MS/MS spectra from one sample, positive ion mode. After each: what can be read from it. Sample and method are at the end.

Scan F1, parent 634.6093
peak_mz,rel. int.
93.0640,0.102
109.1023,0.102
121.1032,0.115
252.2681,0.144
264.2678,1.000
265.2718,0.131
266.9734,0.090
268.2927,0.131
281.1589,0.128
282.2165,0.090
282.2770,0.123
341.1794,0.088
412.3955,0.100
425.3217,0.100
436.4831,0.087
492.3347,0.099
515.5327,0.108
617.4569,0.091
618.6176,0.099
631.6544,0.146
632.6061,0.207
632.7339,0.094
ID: Best ion formula, uncertain: C41H80NO3+. This scan alone may not settle the call. tR 13.0 min.

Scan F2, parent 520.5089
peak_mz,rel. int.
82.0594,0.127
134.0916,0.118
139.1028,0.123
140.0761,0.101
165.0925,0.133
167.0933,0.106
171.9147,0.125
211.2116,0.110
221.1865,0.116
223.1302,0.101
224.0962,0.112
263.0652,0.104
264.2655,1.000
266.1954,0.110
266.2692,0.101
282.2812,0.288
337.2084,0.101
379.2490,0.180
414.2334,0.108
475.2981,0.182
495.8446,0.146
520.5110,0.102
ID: Best ion formula, uncertain: C34H66NO2+. Some main peaks are unassigned, so the spectrum may be mixed. tR 8.3 min.

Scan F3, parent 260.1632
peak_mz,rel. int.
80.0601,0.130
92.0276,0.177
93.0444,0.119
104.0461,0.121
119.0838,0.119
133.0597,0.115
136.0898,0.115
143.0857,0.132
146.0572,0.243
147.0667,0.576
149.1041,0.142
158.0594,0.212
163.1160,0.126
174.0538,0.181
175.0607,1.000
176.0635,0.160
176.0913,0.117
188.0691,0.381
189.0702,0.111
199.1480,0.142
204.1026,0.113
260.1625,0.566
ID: Composition C16H22NO2+; not identified further. This scan alone may not settle the call. Some main peaks are unassigned, so the spectrum may be mixed. tR 11.2 min.

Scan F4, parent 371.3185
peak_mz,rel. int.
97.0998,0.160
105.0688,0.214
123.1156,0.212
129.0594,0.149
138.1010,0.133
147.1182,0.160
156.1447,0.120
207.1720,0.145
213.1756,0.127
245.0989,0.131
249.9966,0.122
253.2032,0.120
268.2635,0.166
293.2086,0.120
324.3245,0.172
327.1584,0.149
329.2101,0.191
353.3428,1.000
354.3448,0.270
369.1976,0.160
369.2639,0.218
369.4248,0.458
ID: No formula scored well. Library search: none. tR 9.9 min.

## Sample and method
MS platform: maXis
Study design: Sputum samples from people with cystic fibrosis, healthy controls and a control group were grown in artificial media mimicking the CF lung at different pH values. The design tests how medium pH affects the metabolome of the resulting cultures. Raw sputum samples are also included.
Run type: blank
Project: WinCF pH Experiments
Accession: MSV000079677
